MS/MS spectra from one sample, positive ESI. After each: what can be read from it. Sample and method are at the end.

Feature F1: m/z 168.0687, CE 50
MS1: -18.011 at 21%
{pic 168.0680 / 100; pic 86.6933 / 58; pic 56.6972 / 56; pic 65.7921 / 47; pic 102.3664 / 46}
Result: Best ion formula, uncertain: C5H14NO3S+. A better scan would help confirm this. Much of the strong signal is not assigned to this ion. Retention time: 500 s.

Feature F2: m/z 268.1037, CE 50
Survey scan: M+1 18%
{pic 136.0622 / 100 "C5H6N5+"; pic 242.0466 / 18; pic 94.1223 / 17}
Result: Composition C10H14N5O4+; not identified further. (p = 0.93). Retention time: 496 s.
Ranked candidates for C10H13N5O4 [M+H]+: 2-(hydroxymethyl)-5-(2-imino-1H-purin-9-yl)oxolane-3,4-diol, N=c1nc2c(c[nH]1)ncn2C1OC(CO)C(O)C1O: 0.15; Adenosine, Nc1ncnc2c1ncn2C1OC(CO)C(O)C1O: 0.06; 2-(6-aminopurin-9-yl)oxane-3,4,5-triol, Nc1ncnc2c1ncn2C1OCC(O)C(O)C1O: 0.06; not listed: 0.73

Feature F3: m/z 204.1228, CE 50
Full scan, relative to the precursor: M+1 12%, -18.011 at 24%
{pic 85.0284 / 100 "C4H5O2+"; pic 141.5636 / 20; pic 130.2389 / 18}
Result: Composition C9H18NO4+; not identified further. A better scan would help confirm this. (p = 0.98). Retention time: 499 s.

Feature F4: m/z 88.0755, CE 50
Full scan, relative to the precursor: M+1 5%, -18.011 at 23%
{pic 88.0757 / 100 "C4H10NO+ precursor"; pic 70.0650 / 64 "C4H8N+"; pic 43.0179 / 29 "C2H3O+"}
Result: C4H10NO+; most likely C4H9NO as [M+H]+. No structure assigned. (p = 0.88). Retention time: 496 s.
Ranked candidates for C4H9NO [M+H]+: Dimethylacetamide, CC(=O)N(C)C: 0.24; 3-aminobutan-2-one, CC(=O)C(C)N: 0.07; pyrrolidin-3-ol, OC1CCNC1: 0.04; 2-(1-Aziridinyl)ethanol, OCCN1CC1: 0.03; not listed: 0.62

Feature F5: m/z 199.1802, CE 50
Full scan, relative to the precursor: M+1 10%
{pic 74.0966 / 100 "C4H12N+"; pic 192.2743 / 30; pic 112.5354 / 26}
Result: C11H23N2O+; most likely C11H22N2O as [M+H]+. No structure assigned. A better scan would help confirm this. (p = 0.89). Retention time: 499 s.
Ranked candidates for C11H22N2O [M+H]+: 3-cyclohexyl-1,1-diethylurea, CCN(CC)C(=O)NC1CCCCC1: 0.18; not listed: 0.82

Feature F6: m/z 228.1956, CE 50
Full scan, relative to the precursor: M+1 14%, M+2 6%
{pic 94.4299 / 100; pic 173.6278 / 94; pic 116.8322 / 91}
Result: Composition C13H26NO2+; not identified further. A better scan would help confirm this. Much of the strong signal is not assigned to this ion. Retention time: 500 s.

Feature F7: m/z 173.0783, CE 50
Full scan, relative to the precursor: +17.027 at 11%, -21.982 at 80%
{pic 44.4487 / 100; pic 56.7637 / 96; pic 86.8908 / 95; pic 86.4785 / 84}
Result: Composition C6H14NaO4+; not identified further. This ion alone may not settle the call. Much of the strong signal is not assigned to this ion. Retention time: 498 s.

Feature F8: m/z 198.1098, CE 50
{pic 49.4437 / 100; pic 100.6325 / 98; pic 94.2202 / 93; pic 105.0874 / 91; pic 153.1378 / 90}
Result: Composition C8H17NNaO3+; not identified further. This ion alone may not settle the call. Much of the strong signal is not assigned to this ion. The spectrum may be mixed. Retention time: 498 s.

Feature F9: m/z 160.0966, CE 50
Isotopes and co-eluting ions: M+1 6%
{pic 160.0967 / 100 "C7H14NO3+ precursor"; pic 100.0757 / 63 "C5H10NO+"; pic 114.0918 / 8 "C6H12NO+"; pic 148.1150 / 7}
Result: C7H14NO3+; most likely C7H13NO3 as [M+H]+. No structure assigned. (p = 0.84). Retention time: 500 s.
Ranked candidates for C7H13NO3 [M+H]+: C2:0 N-Acyl 5-aminovaleric acid, CC(=O)NCCCCC(=O)O: 0.14; (2-amino-3-oxopentyl) acetate, CCC(=O)C(N)COC(C)=O: 0.03; not listed: 0.83

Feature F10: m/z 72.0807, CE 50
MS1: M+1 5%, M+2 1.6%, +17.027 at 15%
{pic 72.0807 / 100 "C4H10N+ precursor"; pic 55.0541 / 25 "C4H7+"; pic 44.0494 / 8 "C2H6N+"; pic 60.6537 / 5}
Result: C4H10N+; most likely C4H9N as [M+H]+. No structure assigned. (p = 0.88). Retention time: 495 s.
Ranked candidates: Pyrrolidine, C1CCNC1 as [M+H]+: 0.22; 1-aminobutan-2-ol, CCC(O)CN as [M+H-H2O]+: 0.03; not listed: 0.75

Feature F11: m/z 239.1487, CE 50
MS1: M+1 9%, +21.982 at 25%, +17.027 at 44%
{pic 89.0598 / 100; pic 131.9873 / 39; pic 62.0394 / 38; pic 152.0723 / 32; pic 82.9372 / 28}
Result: Best ion formula, uncertain: C10H23O6+. Much of the strong signal is not assigned to this ion. Retention time: 500 s.

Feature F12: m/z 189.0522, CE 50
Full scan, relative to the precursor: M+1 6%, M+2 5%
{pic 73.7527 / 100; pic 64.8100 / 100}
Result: Best ion formula, uncertain: C6H14KO4+. This ion alone may not settle the call. Much of the strong signal is not assigned to this ion. Retention time: 497 s.

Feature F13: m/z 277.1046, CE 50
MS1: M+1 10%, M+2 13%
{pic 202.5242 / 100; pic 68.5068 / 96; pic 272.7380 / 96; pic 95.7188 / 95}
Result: Best ion formula, uncertain: C10H22KO6+. This ion alone may not settle the call. Much of the strong signal is not assigned to this ion. Retention time: 498 s.

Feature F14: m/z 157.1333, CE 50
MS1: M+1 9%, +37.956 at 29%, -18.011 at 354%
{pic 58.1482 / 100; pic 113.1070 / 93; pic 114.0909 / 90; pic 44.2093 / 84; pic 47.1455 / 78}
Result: C8H17N2O+; most likely C8H16N2O as [M+H]+. No structure assigned. Much of the strong signal is not assigned to this ion. Retention time: 496 s.

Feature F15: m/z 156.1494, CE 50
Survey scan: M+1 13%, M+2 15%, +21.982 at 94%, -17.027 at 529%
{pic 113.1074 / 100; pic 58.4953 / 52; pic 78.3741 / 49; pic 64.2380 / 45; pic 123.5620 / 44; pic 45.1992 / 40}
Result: Composition C8H18N3+; not identified further. A better scan would help confirm this. Much of the strong signal is not assigned to this ion. Retention time: 500 s.

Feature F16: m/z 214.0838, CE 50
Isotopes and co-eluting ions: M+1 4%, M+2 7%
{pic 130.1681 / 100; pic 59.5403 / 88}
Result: Composition C8H17KNO3+; not identified further. This ion alone may not settle the call. Retention time: 496 s.

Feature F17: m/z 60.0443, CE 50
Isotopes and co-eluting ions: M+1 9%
{pic 60.0444 / 100 "C2H6NO+ precursor"; pic 43.0178 / 36 "C2H3O+"; pic 42.0338 / 3 "C2H4N+"}
Result: Composition C2H6NO+; not identified further. Likely class: Carboximidic acids and derivatives. (p = 1.00). Retention time: 496 s.

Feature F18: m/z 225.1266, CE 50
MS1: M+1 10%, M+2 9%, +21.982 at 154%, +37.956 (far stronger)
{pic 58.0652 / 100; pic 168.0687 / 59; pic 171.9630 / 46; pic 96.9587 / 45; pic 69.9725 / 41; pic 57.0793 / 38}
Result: Composition C8H21N2O3S+; not identified further. A better scan would help confirm this. Much of the strong signal is not assigned to this ion. Retention time: 497 s.

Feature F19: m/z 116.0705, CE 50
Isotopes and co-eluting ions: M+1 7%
{pic 70.0651 / 100 "C4H8N+"; pic 116.0705 / 28 "C5H10NO2+ precursor"; pic 43.4265 / 5; pic 72.1437 / 5; pic 43.1965 / 5; pic 40.3484 / 4}
Result: C5H10NO2+; most likely C5H9NO2 as [M+H]+. No structure assigned. A better scan would help confirm this. (p = 0.71). Retention time: 501 s.
Ranked candidates for C5H9NO2 [M+H]+: Proline, O=C(O)C1CCCN1: 0.33; not listed: 0.67

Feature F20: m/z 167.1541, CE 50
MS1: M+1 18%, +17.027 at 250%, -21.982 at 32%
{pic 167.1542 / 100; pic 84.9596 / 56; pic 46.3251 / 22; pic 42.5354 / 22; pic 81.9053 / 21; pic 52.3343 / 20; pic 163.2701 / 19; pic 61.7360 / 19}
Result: Composition C10H19N2+; not identified further. This ion alone may not settle the call. Much of the strong signal is not assigned to this ion. Retention time: 498 s.

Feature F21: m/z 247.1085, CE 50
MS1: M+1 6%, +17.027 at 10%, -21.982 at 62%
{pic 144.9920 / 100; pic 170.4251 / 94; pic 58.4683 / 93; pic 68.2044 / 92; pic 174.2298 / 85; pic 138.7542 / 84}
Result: Composition C8H20N2NaO3S+; not identified further. This ion alone may not settle the call. Much of the strong signal is not assigned to this ion. Retention time: 497 s.

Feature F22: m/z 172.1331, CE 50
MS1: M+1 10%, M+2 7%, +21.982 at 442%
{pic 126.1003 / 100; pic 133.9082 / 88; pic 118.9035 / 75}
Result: Best ion formula, uncertain: C9H18NO2+. Much of the strong signal is not assigned to this ion. Retention time: 500 s.

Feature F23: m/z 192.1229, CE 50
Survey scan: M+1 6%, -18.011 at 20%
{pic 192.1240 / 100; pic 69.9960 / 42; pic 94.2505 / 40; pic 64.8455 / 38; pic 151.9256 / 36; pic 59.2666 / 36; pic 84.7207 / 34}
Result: Composition C8H18NO4+; not identified further. A better scan would help confirm this. Much of the strong signal is not assigned to this ion. Retention time: 501 s.

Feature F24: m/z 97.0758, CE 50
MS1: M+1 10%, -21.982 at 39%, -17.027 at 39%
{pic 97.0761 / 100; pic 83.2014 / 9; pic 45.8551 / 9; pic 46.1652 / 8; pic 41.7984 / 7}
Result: Composition C5H9N2+; not identified further. A better scan would help confirm this. Retention time: 498 s.

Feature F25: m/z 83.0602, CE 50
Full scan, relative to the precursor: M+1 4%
{pic 42.0338 / 100 "C2H4N+"; pic 83.0605 / 23 "C4H7N2+ precursor"; pic 61.1683 / 5}
Result: Composition C4H7N2+; not identified further. A better scan would help confirm this. (p = 0.98). Retention time: 501 s.

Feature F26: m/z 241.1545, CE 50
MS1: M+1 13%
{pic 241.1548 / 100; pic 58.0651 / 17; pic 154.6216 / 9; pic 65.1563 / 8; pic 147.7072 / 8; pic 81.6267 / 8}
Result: Composition C12H21N2O3+; not identified further. A better scan would help confirm this. Retention time: 502 s.

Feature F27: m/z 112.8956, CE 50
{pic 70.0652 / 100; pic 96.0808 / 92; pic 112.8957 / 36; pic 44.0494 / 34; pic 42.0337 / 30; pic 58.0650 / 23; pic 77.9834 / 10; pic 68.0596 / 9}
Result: Unassigned. The spectrum may be mixed. Retention time: 498 s.

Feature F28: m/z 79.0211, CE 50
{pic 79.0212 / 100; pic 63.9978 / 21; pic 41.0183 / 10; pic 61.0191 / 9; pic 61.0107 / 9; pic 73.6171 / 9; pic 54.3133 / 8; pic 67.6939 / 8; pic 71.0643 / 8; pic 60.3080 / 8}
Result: [M+H]+ of C2H6OS; a weak lead is Dimethyl sulfoxide, C[S+](C)[O-] or something close to it. Retention time: 497 s.

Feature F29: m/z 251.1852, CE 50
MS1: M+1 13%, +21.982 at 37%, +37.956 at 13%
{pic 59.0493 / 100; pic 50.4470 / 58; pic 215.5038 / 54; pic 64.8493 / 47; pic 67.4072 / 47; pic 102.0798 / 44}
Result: Best ion formula, uncertain: C12H27O5+. A better scan would help confirm this. Much of the strong signal is not assigned to this ion. Retention time: 498 s.

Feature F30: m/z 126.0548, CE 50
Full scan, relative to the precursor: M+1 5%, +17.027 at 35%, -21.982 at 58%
{pic 108.0444 / 100 "C6H6NO+"; pic 126.0548 / 78 "C6H8NO2+ precursor"; pic 80.0493 / 21 "C5H6N+"; pic 49.0588 / 14}
Result: C6H8NO2+; most likely C6H7NO2 as [M+H]+. No structure assigned. (p = 0.72). Retention time: 499 s.

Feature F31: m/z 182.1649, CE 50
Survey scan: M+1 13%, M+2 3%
{pic 139.1232 / 100 "C8H15N2+"; pic 97.0762 / 41 "C5H9N2+"; pic 110.1728 / 27; pic 103.4027 / 24; pic 120.7396 / 24; pic 119.6650 / 23}
Result: Composition C10H20N3+; not identified further. (p = 0.99). Retention time: 499 s.

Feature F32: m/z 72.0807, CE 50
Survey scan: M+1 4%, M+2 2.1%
{pic 72.0807 / 100 "C4H10N+ precursor"; pic 55.0543 / 30 "C4H7+"; pic 44.0494 / 21 "C2H6N+"; pic 43.8023 / 7; pic 55.0514 / 7; pic 48.0525 / 7}
Result: C4H10N+; most likely C4H9N as [M+H]+. No structure assigned. (p = 0.85). Retention time: 500 s.
Ranked candidates: Pyrrolidine, C1CCNC1 as [M+H]+: 0.08; butan-1-imine, CCCC=N as [M+H]+: 0.03; 2,3-dimethylaziridine, CC1NC1C as [M+H]+: 0.03; 1-aminobutan-2-ol, CCC(O)CN as [M+H-H2O]+: 0.03; not listed: 0.83

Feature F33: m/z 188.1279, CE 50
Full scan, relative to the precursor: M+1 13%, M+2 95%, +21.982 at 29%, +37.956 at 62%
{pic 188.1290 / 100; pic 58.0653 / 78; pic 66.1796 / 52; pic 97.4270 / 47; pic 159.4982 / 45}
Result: Composition C9H18NO3+; not identified further. A better scan would help confirm this. Retention time: 498 s.

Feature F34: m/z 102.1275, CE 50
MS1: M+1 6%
{pic 102.1277 / 100 "C6H16N+ precursor"; pic 74.0966 / 15 "C4H12N+"; pic 85.6454 / 7}
Result: Likely Triethylamine, CCN(CC)CC (C6H15N, [M+H]+). A better scan would help confirm this. (p = 0.72). Retention time: 502 s.
Ranked candidates for C6H15N [M+H]+: Triethylamine, CCN(CC)CC: 0.72; not listed: 0.28

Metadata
Organism or sample type: Homo sapiens (uninfected)
MS platform: Thermo Orbitrap Exploris 240
This injection: time: 8 h; treatment: vehicle (DMSO); material: red blood cells; health: uninfected; chromatography: HILIC; Atlantis Premier BEH Z-HILIC (100 x 2.1mm, 1.7um)
Data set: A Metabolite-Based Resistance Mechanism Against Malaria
